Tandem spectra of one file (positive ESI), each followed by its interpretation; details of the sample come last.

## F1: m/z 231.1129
strong (>30%): 158.0959 [C11H12N+ loss of C2H3NO2] 188.0710 [C11H10NO2+ loss of C2H5N] 214.0884 231.1116 [C13H15N2O2+ (precursor)]
medium (5-30%): 130.0641 [C9H8N+ indolylmethyl (quinolinium)] 143.0722 144.0766 146.0608 159.1004 168.0793 [C12H10N+ loss of CH5NO2] 169.0795 215.0892
weak (<5%): 84.9583 97.0239 102.0539 114.0581 117.0573 126.0479 128.0476 157.0941 160.1055 169.0390 185.1038 186.1157 187.1197 189.0737 195.0283 197.0474 202.9889 205.0195 213.1545 222.1415
Best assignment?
[M+H]+ of C13H14N2O2, probably Tetrahydroharman-3-carboxylic acid, CC1NC(C(=O)O)Cc2c1[nH]c1ccccc21. Class: Harmala alkaloids. A better scan would help confirm this. Confidence 0.77. tR 1.8 min.
Possible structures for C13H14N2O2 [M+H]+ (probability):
  Tetrahydroharman-3-carboxylic acid, CC1NC(C(=O)O)Cc2c1[nH]c1ccccc21 (0.77)
  something else (0.23)

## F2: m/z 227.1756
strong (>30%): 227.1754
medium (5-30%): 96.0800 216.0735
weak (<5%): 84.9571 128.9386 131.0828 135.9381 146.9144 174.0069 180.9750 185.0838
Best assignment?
Ion formula probably C12H23N2O2+. A better scan would help confirm this. tR 2.1 min.

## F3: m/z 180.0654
strong (>30%): 94.0651 [C6H8N+ loss of C3H2O3] 180.0652 [C9H10NO3+ (precursor)]
medium (5-30%): 136.0760 [C8H10NO+ loss of CO2] 138.0539 [C7H8NO2+ loss of C2H2O] 162.0507
weak (<5%): 93.0714 95.0619 95.9024 97.9901 113.1011 121.0740 128.0215 134.9958 152.0676 153.0737 163.0873 177.0182 178.0834
Best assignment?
[M+H]+ of C9H9NO3; a weak lead is 4-Acetamidobenzoic acid, CC(=O)Nc1ccc(C(=O)O)cc1 or something close to it. A better scan would help confirm this. Confidence 0.53. tR 2.1 min.
Possible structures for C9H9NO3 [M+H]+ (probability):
  4-Acetamidobenzoic acid, CC(=O)Nc1ccc(C(=O)O)cc1 (0.38)
  something else (0.62)

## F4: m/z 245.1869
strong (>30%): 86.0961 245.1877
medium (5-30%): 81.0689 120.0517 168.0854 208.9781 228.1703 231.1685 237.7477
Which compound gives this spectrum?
Low-mass fragments fit 86.0961 C5H12N+, 81.0689 C6H9+. Possible markers: 86.0961 (leucine or isoleucine immonium). Tentative formulas, best first: C12H25N2O3+ (score 0.10, explains 56%). tR 2.2 min.

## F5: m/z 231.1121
strong (>30%): 158.0952 [C11H12N+ loss of C2H3NO2] 214.0826 231.1132 [C13H15N2O2+ (precursor)]
medium (5-30%): 118.0652 [C8H8N+] 130.0636 143.0713 154.0635 [C11H8N+ loss of C2H7NO2] 157.0852 159.0993 160.1089 167.0720 168.0813 170.0988 186.1017 187.1232 [C12H15N2+ loss of CO2] 188.0690 [C11H10NO2+ loss of C2H5N] 188.1667 215.0936
weak (<5%): 86.0900 102.0498 110.0713 116.0729 129.1006 131.0597 136.0735 142.0409 144.0664 144.0905 146.0601 [C9H8NO+ loss of C4H7NO] 155.0665 169.0788 170.0597 [C11H8NO+ loss of C2H7NO] 188.0997 196.0160 202.1116 219.0100
Annotation?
[M+H]+ of C13H14N2O2, probably Tetrahydroharman-3-carboxylic acid, CC1NC(C(=O)O)Cc2c1[nH]c1ccccc21. Class: Harmala alkaloids. A better scan would help confirm this. Confidence 0.80. tR 2.2 min.
Possible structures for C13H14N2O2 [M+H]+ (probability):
  Tetrahydroharman-3-carboxylic acid, CC1NC(C(=O)O)Cc2c1[nH]c1ccccc21 (0.80)
  something else (0.20)

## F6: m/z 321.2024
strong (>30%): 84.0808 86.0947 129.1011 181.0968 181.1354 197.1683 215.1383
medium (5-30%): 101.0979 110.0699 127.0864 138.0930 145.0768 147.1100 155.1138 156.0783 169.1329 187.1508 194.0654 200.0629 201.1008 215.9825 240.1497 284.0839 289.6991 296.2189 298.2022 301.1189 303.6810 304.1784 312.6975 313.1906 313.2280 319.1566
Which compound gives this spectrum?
Low-mass fragments fit 127.0864 C6H11N2O+, 84.0808 C5H10N+. Possible markers: 84.0808 (lysine or pipecolate immonium). Tentative formulas, best first: C14H29N2O6+ (score 0.19, explains 34%). tR 2.3 min.

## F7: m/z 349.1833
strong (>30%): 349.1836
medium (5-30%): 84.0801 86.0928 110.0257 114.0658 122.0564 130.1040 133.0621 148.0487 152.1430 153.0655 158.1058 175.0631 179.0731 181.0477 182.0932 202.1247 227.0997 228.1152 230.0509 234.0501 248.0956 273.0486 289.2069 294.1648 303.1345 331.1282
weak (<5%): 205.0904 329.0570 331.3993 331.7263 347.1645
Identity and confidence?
Low-mass fragments fit 152.1430 C10H18N+, 84.0801 C5H10N+. Possible markers: 84.0801 (lysine or pipecolate immonium). tR 2.3 min.

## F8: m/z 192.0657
strong (>30%): 146.0595 [C9H8NO+ loss of CH2O2] 174.0560
medium (5-30%): 128.0501 132.0468 147.0609 192.0638 [C10H10NO3+ (precursor)]
weak (<5%): 91.0529 104.0477 118.0542 133.0909 135.0401 148.9078 164.0453 168.1051 175.0597 181.0329
Identity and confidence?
[M+H]+ of C10H9NO3; best candidate, uncertain: (2-oxo-2,3-dihydro-1H-indol-3-yl)acetic acid, O=C(O)CC1C(O)=Nc2ccccc21. A better scan would help confirm this. Confidence 0.57. tR 2.3 min.
Possible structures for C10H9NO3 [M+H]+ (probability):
  (2-oxo-2,3-dihydro-1H-indol-3-yl)acetic acid, O=C(O)CC1C(O)=Nc2ccccc21 (0.57)
  5-hydroxyindole-3-acetic acid, O=C(O)Cc1c[nH]c2ccc(O)cc12 (0.04)
  something else (0.39)

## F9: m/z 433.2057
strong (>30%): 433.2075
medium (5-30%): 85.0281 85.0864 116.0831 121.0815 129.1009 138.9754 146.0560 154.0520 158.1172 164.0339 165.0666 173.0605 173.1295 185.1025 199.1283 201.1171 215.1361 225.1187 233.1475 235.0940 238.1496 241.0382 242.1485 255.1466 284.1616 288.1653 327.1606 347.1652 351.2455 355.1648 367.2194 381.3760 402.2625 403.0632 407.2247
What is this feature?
Low-mass fragments fit 158.1172 C8H16NO2+, 85.0281 C4H5O2+. tR 2.4 min.

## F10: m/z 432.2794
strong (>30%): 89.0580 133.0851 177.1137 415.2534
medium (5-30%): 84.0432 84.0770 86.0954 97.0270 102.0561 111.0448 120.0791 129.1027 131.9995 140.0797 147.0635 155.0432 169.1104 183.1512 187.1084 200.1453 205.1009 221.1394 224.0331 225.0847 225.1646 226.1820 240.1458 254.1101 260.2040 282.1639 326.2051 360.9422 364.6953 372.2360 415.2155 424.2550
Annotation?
Composition C18H42NO10+; not identified further. This ion alone may not settle the call. tR 2.5 min.

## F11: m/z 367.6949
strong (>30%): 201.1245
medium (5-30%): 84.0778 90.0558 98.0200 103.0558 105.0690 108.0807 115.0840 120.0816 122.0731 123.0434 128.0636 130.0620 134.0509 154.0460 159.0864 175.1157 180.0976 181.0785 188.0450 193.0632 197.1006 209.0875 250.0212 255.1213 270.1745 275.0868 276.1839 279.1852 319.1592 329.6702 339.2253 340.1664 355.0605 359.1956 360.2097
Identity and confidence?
Low-mass fragments fit 108.0807 C7H10N+, 105.0690 C8H9+. tR 2.5 min.

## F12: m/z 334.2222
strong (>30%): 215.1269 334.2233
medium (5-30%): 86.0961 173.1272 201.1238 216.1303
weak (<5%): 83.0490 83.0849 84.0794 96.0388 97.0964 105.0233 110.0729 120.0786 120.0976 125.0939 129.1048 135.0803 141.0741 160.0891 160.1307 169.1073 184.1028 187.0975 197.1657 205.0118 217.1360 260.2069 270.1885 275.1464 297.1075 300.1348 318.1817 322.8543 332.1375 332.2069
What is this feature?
Low-mass fragments fit 86.0961 C5H12N+. Tentative formulas, best first: C16H32NO6+ (score 0.15, explains 34%). tR 2.5 min.

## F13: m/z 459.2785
strong (>30%): 89.0591 [C4H9O2+] 133.0848 [C6H13O3+]
medium (5-30%): 86.0956 91.0735 107.0524 123.1155 [C9H15+] 129.0882 131.0693 [C6H11O3+] 135.1045 141.0026 [C2H5O7+] 160.0648 166.0844 177.1027 177.1456 206.0506 207.0833 211.0673 217.0769 221.1125 239.1529 246.0805 250.1245 268.1284 269.0070 271.0853 275.1235 283.0811 284.1946 294.1138 342.0956 350.1588 364.1225 392.2849 397.2453 450.3940 454.2928
What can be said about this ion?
[M+H]+ of C20H42O11, probably decaethylene glycol, OCCOCCOCCOCCOCCOCCOCCOCCOCCOCCO. Class: Organooxygen compounds. Confidence 0.82. tR 2.5 min.
Possible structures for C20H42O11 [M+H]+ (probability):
  decaethylene glycol, OCCOCCOCCOCCOCCOCCOCCOCCOCCOCCO (0.82)
  something else (0.18)

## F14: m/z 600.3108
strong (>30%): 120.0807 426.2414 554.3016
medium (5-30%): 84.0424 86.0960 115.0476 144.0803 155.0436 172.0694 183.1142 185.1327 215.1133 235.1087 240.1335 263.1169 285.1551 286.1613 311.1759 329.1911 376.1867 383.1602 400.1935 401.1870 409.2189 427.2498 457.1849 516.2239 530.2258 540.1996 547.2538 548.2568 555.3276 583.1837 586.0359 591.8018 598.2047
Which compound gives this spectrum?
Precursor loses CH2O2 to 554.3016. Low-mass fragments fit 144.0803 C10H10N+, 120.0807 C8H10N+, 86.0960 C5H12N+. Possible markers: 120.0807 (phenylalanine immonium), 86.0960 (leucine or isoleucine immonium). tR 2.5 min.

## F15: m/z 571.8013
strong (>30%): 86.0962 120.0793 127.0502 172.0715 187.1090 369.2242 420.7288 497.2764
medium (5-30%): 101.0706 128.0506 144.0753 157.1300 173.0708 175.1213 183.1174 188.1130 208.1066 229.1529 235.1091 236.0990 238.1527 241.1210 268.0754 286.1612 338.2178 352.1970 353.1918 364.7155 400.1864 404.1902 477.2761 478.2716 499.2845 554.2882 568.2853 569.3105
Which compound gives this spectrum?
Low-mass fragments fit 144.0753 C5H10N3O2+, 101.0706 C4H9N2O+, 86.0962 C5H12N+. Possible markers: 86.0962 (leucine or isoleucine immonium). tR 2.5 min.

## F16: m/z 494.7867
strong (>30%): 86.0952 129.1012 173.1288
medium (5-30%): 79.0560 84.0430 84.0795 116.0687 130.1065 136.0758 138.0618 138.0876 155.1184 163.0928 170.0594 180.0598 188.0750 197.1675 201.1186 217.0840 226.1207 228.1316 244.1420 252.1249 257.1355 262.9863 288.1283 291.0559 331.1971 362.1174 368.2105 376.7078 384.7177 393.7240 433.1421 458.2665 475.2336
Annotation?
Low-mass fragments fit 155.1184 C8H15N2O+, 136.0758 C8H10NO+, 86.0952 C5H12N+, 84.0795 C5H10N+. Possible markers: 86.0952 (leucine or isoleucine immonium), 84.0795 (lysine or pipecolate immonium). tR 2.5 min.

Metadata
Sample origin: Homo sapiens
Instrument: maXis
Method: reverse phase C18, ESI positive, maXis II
Clinical group: healthy
Material: feces
Extract: methanol-water (1:1)
Title: twin study
